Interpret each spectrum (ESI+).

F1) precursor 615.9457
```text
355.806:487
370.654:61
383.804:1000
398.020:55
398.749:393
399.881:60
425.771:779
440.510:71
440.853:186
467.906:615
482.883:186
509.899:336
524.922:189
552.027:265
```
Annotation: Likely inorganic or metal-containing ion. Confidence 0.65. It comes off at 49.0 min.

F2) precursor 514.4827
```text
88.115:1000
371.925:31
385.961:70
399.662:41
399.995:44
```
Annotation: Ion formula probably C31H64NO4+. This scan alone may not settle the call. Much of the strong signal is not assigned to this ion. It comes off at 49.1 min.

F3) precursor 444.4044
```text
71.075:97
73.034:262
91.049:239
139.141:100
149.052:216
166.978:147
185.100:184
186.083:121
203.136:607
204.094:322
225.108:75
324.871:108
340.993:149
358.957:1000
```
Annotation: The ion is C26H54NO4+. This scan alone may not settle the call. Much of the strong signal is not assigned to this ion. It comes off at 49.1 min.

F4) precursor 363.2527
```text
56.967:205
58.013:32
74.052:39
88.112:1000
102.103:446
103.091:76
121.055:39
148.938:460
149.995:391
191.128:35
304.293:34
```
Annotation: Ion formula probably C22H35O4+. Much of the strong signal is not assigned to this ion. It comes off at 49.1 min.

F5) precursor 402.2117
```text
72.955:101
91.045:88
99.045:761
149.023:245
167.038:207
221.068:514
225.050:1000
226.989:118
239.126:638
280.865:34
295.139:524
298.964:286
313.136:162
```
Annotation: Likely siloxane background ion. This scan alone may not settle the call. Confidence 0.93. It comes off at 49.2 min.

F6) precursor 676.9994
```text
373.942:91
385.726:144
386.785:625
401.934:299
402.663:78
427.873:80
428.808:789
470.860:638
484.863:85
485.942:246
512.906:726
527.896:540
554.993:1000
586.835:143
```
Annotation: Likely inorganic or metal-containing ion. Confidence 0.65. It comes off at 49.2 min.

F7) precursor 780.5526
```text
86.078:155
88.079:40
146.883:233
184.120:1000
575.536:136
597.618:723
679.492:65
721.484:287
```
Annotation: Ion formula probably C44H79NO8P+. This scan alone may not settle the call. Much of the strong signal is not assigned to this ion. It comes off at 49.2 min.

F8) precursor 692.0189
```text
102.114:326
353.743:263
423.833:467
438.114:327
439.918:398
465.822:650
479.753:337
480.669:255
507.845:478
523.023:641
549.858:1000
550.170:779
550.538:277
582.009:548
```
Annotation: Likely inorganic or metal-containing ion. Confidence 0.65. It comes off at 49.2 min.

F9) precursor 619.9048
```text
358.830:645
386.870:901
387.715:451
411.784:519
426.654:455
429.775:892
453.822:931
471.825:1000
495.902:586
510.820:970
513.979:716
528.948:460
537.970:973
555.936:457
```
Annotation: Likely inorganic or metal-containing ion. Confidence 0.65. It comes off at 49.2 min.

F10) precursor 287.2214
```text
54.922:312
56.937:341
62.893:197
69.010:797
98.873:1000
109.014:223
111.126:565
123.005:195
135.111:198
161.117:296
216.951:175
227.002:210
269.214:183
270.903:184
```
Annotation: Ion formula probably C16H31O4+. Much of the strong signal is not assigned to this ion. It comes off at 49.2 min.

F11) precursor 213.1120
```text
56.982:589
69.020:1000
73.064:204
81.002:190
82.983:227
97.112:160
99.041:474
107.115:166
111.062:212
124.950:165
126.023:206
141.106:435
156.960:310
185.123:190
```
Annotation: Ion formula probably C11H17O4+. The call may need more than this one scan. Much of the strong signal is not assigned to this ion. It comes off at 49.2 min.

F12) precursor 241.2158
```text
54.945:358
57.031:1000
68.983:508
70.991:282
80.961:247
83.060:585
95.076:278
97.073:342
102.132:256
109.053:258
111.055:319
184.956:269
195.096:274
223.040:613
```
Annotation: Unassigned. It comes off at 49.3 min.

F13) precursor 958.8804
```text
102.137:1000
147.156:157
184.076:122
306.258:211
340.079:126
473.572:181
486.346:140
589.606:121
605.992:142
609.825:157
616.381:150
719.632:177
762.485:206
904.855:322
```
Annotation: Ion formula probably C61H116NO6+. Much of the strong signal is not assigned to this ion. It comes off at 49.3 min.

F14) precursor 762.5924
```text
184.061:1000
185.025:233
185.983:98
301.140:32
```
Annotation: Ion formula probably C42H83NO8P+. The selected precursor is its M+2 isotope peak. It comes off at 49.3 min.

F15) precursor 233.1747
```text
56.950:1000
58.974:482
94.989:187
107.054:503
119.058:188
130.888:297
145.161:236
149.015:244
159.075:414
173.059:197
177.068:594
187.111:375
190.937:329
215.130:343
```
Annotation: No annotation. It comes off at 49.4 min.

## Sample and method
Organism: Homo sapiens
Acquired on: Orbitrap Eclipse
Material: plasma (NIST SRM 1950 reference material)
Method: MS/MS in quadrupole linear ion trap
Project: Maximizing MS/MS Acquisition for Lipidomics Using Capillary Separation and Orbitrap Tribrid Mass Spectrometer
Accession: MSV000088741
